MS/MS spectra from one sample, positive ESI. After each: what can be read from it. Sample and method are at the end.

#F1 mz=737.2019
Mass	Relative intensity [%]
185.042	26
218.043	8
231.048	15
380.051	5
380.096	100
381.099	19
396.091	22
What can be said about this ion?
Ion formula probably C30H38N2NaO18+. Estimated probability 0.66. tR 2.0 min.
Peak formulas, by exact mass: 185.042 C6H10NaO5+; 218.043 C9H9NNaO4+

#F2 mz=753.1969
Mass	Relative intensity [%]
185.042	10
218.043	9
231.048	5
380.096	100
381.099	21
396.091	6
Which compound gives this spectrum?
Tentative formulas, best first: C35H38NaO17+ (100% of fragment height). tR 2.0 min.

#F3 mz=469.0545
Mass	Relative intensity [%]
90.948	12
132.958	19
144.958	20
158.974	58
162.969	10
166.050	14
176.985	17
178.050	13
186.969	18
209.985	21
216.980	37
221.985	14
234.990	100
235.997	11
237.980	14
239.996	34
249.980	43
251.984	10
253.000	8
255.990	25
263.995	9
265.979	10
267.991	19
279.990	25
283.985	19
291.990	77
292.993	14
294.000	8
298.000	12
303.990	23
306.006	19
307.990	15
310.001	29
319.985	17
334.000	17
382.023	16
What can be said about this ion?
Likely metal adduct ion. Estimated probability 0.52. tR 2.0 min.

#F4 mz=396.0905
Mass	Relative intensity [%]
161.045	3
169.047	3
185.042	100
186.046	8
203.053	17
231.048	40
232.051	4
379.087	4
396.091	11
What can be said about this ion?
[M+Na]+ of C15H19NO10; probably DIMBOA + O-Hex, COc1ccc2c(c1)OC(OC1OC(CO)C(O)C(O)C1O)C(=O)N2O or a near isomer. Estimated probability 0.86. tR 2.0 min.
Possible structures for C15H19NO10 [M+Na]+ (probability): DIMBOA + O-Hex, COc1ccc2c(c1)OC(OC1OC(CO)C(O)C(O)C1O)C(=O)N2O 0.86; none of these 0.14
Peak formulas, by exact mass: 185.042 C6H10NaO5+; 203.053 C6H12NaO6+; 231.048 C7H12NaO7+; 396.091 precursor

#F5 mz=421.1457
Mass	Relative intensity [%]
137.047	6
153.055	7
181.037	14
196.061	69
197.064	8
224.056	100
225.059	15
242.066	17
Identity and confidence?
[M+NH4]+ of C16H21NO11; probably COc1ccc2c(c1OC)OC(OC1OC(CO)C(O)C(O)C1O)C(=O)N2O or a near isomer. Class: Organooxygen compounds. Estimated probability 0.72. tR 2.0 min.
Possible structures for C16H21NO11 [M+NH4]+ (probability): COc1ccc2c(c1OC)OC(OC1OC(CO)C(O)C(O)C1O)C(=O)N2O 0.72; none of these 0.28
Peak formulas, by exact mass: 153.055 C8H9O3+; 181.037 C8H7NO4+•; 196.061 C9H10NO4+; 224.056 C10H10NO5+; 242.066 C10H12NO6+

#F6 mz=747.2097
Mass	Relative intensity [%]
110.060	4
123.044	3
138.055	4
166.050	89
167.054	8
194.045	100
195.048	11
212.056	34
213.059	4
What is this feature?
Ion formula probably C30H39N2O20+. Class: Organooxygen compounds. Estimated probability 0.88. tR 2.0 min.
Possible structures for C15H19NO10 [2M+H]+ (probability): DIMBOA + O-Hex, COc1ccc2c(c1)OC(OC1OC(CO)C(O)C(O)C1O)C(=O)N2O 0.30; none of these 0.70
Peak formulas, by exact mass: 110.060 C6H8NO+; 166.050 C8H8NO3+; 194.045 C9H8NO4+; 212.056 C9H10NO5+

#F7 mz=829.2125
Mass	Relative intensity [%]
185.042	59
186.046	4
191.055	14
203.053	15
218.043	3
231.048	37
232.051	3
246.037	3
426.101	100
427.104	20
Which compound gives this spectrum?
Ion formula probably C32H42N2NaO22+. Class: Organooxygen compounds. Estimated probability 0.54. tR 2.0 min.
Peak formulas, by exact mass: 185.042 C6H10NaO5+; 191.055 C7H11O6+

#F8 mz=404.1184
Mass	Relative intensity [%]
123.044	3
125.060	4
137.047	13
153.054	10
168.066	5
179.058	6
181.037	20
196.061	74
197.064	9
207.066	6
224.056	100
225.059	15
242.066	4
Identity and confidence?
Tentatively COc1ccc2c(c1OC)OC(OC1OC(CO)C(O)C(O)C1O)C(=O)N2O or a related isomer (C16H21NO11, [M+H]+). Class: Organooxygen compounds. Estimated probability 0.58. tR 2.0 min.
Possible structures for C16H21NO11 [M+H]+ (probability): COc1ccc2c(c1OC)OC(OC1OC(CO)C(O)C(O)C1O)C(=O)N2O 0.58; COc1cc2c(cc1OC)N(O)C(=O)C(OC1OC(CO)C(O)C(O)C1O)O2 (in silico) 0.03; none of these 0.39
Peak formulas, by exact mass: 137.047 C7H7NO2+•; 153.054 C8H9O3+; 168.066 C8H10NO3+; 181.037 C8H7NO4+•; 196.061 C9H10NO4+; 207.066 C11H11O4+; 224.056 C10H10NO5+; 242.066 C10H12NO6+

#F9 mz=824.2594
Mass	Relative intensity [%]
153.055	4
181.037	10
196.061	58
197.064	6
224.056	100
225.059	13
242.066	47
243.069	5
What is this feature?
Ion formula probably C32H46N3O22+. This ion alone may not settle the call. Estimated probability 0.87. tR 2.0 min.
Peak formulas, by exact mass: 153.055 C8H9O3+; 181.037 C8H7NO4+•; 196.061 C9H10NO4+; 224.056 C10H10NO5+; 242.066 C10H12NO6+

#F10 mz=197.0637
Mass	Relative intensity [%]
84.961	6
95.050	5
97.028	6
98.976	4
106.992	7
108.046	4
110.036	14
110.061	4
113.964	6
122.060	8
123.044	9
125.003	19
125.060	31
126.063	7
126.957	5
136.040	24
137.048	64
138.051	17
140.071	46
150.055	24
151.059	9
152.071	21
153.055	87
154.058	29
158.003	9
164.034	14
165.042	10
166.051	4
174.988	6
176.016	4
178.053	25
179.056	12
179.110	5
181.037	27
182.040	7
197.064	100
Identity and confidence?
Likely formula C9H9NO4 ([M+H]+, ion C9H10NO4+). What was isolated is the M+1 isotope of that ion. Estimated probability 0.89. tR 2.0 min.

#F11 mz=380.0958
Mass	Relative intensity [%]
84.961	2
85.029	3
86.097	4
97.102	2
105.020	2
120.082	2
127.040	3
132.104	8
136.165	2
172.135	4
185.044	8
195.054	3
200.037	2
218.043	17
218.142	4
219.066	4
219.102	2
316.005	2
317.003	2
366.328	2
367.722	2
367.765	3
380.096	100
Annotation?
Ion formula probably C15H19NNaO9+. A better scan would help confirm this. Estimated probability 0.81. tR 2.0 min.
Peak formulas, by exact mass: 85.029 C4H5O2+; 86.097 C5H12N+; 97.102 C7H13+; 127.040 C6H7O3+; 185.044 C8H9O5+; 218.043 C9H9NNaO4+; 219.066 C12H11O4+; 219.102 C13H15O3+; 380.096 precursor

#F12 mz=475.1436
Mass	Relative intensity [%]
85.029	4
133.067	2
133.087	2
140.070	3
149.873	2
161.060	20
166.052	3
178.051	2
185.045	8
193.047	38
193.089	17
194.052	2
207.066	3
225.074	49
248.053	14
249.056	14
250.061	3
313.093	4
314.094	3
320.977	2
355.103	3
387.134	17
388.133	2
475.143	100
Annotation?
Likely formula C18H28O13 ([M+Na]+, ion C18H28NaO13+). A better scan would help confirm this. Estimated probability 0.90. tR 2.1 min.
Peak formulas, by exact mass: 85.029 C4H5O2+; 161.060 C10H9O2+; 185.045 C8H9O5+; 193.047 C8H10NaO4+; 207.066 C11H11O4+; 225.074 C9H14NaO5+; 248.053 C9H12O8+•; 249.056 C16H9O3+; 313.093 C14H17O8+; 475.143 precursor

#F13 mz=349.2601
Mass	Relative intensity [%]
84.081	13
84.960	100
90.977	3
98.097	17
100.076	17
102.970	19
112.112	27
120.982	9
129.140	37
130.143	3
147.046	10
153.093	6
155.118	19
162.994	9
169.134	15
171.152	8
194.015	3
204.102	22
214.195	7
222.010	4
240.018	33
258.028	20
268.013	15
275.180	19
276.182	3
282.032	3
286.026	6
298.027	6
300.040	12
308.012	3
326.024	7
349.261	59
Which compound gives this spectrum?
Fragments with one fitting formula: 112.112 C7H14N+, 98.097 C6H12N+, 84.081 C5H10N+. tR 2.1 min.

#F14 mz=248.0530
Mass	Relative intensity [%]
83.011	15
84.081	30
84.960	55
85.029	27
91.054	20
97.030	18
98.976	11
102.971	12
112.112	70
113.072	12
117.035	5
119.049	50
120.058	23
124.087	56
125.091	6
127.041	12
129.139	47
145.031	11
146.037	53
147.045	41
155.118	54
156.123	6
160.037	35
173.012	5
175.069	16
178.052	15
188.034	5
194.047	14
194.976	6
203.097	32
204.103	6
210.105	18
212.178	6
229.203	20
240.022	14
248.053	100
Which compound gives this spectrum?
Ion formula probably C10H11NNaO5+. A better scan would help confirm this. Some main peaks are unassigned, so the spectrum may be mixed. tR 2.1 min.

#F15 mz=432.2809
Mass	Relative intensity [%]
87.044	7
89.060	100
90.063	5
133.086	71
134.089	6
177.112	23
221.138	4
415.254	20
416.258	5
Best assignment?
[M+NH4]+ of C18H38O10, probably Nonaethylene glycol, OCCOCCOCCOCCOCCOCCOCCOCCOCCO. Class: Organooxygen compounds. Estimated probability 0.88. tR 2.1 min.
Possible structures for C18H38O10 [M+NH4]+ (probability): Nonaethylene glycol, OCCOCCOCCOCCOCCOCCOCCOCCOCCO 0.88; none of these 0.12
Peak formulas, by exact mass: 87.044 C4H7O2+; 89.060 C4H9O2+ from *CCOCCO; 133.086 C6H13O3+ from *CCOCCOCCO; 177.112 C8H17O4+ from *CCOCCOCCOCCO; 415.254 C18H39O10+ (loss of NH3)

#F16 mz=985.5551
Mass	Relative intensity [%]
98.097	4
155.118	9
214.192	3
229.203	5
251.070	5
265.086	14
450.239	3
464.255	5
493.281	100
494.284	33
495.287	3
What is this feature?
Ion formula probably C56H73N8O8+. Estimated probability 0.62. tR 2.1 min.
Peak formulas, by exact mass: 98.097 C6H12N+; 155.118 C8H15N2O+; 229.203 C11H25N4O+; 251.070 C16H11O3+

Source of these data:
Source: Zea mays
Mass spectrometer: Q-Exactive
Preparation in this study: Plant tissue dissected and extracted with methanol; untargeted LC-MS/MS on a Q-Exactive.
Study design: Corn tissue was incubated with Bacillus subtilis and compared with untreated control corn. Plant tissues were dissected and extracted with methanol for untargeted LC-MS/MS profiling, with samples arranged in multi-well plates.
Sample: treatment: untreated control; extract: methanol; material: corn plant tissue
Data set: Corn-Bacillus Interaction V
